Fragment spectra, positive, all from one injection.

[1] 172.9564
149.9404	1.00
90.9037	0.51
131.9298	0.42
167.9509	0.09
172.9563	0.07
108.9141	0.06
Reads as inorganic or metal-containing ion. (p = 0.80). Eluted at 423 s.

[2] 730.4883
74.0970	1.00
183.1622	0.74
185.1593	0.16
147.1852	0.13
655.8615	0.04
By mass alone: 74.0970 C4H12N+. Tentative formulas, best first: C42H68NO9+, score 0.27. Eluted at 426 s.

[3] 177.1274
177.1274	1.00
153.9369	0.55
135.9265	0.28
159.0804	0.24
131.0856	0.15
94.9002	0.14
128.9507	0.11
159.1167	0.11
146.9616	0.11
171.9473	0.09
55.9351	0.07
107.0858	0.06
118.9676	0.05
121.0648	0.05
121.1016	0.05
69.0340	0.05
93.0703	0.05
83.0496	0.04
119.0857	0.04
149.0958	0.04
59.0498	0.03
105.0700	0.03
C12H17O+; most likely C12H16O as [M+H]+. No structure assigned. Eluted at 427 s.

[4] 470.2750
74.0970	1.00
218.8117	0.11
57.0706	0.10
By mass alone: 74.0970 C4H12N+. Tentative formulas, best first: C24H40NO8+, score 0.31. Eluted at 427 s.

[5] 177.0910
159.0804	1.00 (C11H11O+ (loss of H2O))
177.0910	0.53 (C11H13O2+ precursor)
153.9369	0.38
131.0856	0.25 (C10H11+ (loss of CH2O2))
135.9263	0.20
94.9000	0.10
128.9509	0.08
171.9473	0.07
146.9617	0.06
55.9350	0.04
C11H13O2+; most likely C11H12O2 as [M+H]+. No structure assigned. (p = 0.85). Eluted at 428 s.

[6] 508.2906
74.0970	1.00 (C4H12N+)
57.0705	0.12 (C4H9+)
Ion formula probably C27H42NO8+. This scan alone may not settle the call. (p = 0.70). Eluted at 429 s.

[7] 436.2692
74.0970	1.00 (C4H12N+)
218.0311	0.11
57.0706	0.11 (C4H9+)
Ion formula probably C24H38NO6+. This ion alone may not settle the call. (p = 0.56). Eluted at 434 s.

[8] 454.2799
74.0970	1.00 (C4H12N+)
57.0706	0.12 (C4H9+)
218.4631	0.10
Ion formula probably C24H40NO7+. This scan alone may not settle the call. (p = 0.71). Eluted at 435 s.

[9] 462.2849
74.0970	1.00 (C4H12N+)
57.0706	0.10 (C4H9+)
218.7999	0.10
218.7730	0.04
Ion formula probably C26H40NO6+. This scan alone may not settle the call. (p = 0.70). Eluted at 439 s.

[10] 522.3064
74.0970	1.00 (C4H12N+)
57.0705	0.11 (C4H9+)
Ion formula probably C28H44NO8+. (p = 0.56). Eluted at 439 s.

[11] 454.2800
74.0970	1.00 (C4H12N+)
57.0705	0.10 (C4H9+)
Ion formula probably C24H40NO7+. This scan alone may not settle the call. (p = 0.71). Eluted at 441 s.

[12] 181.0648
181.0648	1.00 (C13H9O+ precursor)
153.0699	0.71 (C12H9+ (loss of CO))
121.1014	0.28
152.0620	0.11 (C12H8+•)
93.0700	0.05
135.1172	0.05
107.0857	0.05
157.9485	0.03
163.1113	0.03
The ion is C13H9O+. This scan alone may not settle the call. (p = 0.97). Eluted at 441 s.
Ranked candidates: Fluorenone, O=C1c2ccccc2-c2ccccc21 as [M+H]+ (0.25); 4-phenylbenzoic-acid, O=C(O)c1ccc(-c2ccccc2)cc1 as [M+H-H2O]+ (0.04); 2-phenylbenzoic acid, O=C(O)c1ccccc1-c1ccccc1 as [M+H-H2O]+ (0.03); Phenalen-1-one, O=C1C=Cc2cccc3cccc1c23 as [M+H]+ (0.03); none of these (0.65)

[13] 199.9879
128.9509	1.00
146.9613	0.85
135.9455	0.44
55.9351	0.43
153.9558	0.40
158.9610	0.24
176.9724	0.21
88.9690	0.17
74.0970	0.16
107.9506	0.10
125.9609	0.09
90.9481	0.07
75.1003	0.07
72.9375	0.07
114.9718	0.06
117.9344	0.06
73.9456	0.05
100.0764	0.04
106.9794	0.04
Reads as inorganic or metal-containing ion. (p = 0.80). Eluted at 443 s.

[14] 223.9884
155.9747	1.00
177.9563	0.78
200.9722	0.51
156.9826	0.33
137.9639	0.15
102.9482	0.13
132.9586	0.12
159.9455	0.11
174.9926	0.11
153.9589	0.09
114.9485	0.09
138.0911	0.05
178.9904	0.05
Reads as inorganic or metal-containing ion. (p = 0.80). Eluted at 445 s.

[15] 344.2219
74.0970	1.00 (C4H12N+)
185.0959	0.97 (C13H13O+)
344.2229	0.44 (C21H30NO3+ precursor)
98.0604	0.26 (C5H8NO+)
202.1224	0.21 (C13H16NO+)
273.1641	0.12 (C21H21+ (loss of H9NO3))
57.0707	0.10 (C4H9+)
291.1746	0.10 (C21H23O+ (loss of 2 H2O + NH3))
157.1011	0.09 (C12H13+)
95.0857	0.06 (C7H11+)
159.1164	0.06 (C12H15+)
123.0805	0.06 (C8H11O+)
258.1396	0.04
169.1015	0.04 (C13H13+)
55.0548	0.04 (C4H7+)
Ion formula probably C21H30NO3+. (p = 0.85). Eluted at 446 s.

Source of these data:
Source given for the study: environmental samples
Mass spectrometer: Q Exactive
Study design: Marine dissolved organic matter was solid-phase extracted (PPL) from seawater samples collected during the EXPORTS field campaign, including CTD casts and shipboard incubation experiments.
Method: LC-MS/MS positive mode, Q Exactive
Setting: shipboard incubation experiment
Material: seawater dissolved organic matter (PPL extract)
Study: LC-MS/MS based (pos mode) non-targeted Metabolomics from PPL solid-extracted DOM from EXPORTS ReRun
Keywords: dom, EXPORTS, Marine Metabolomics
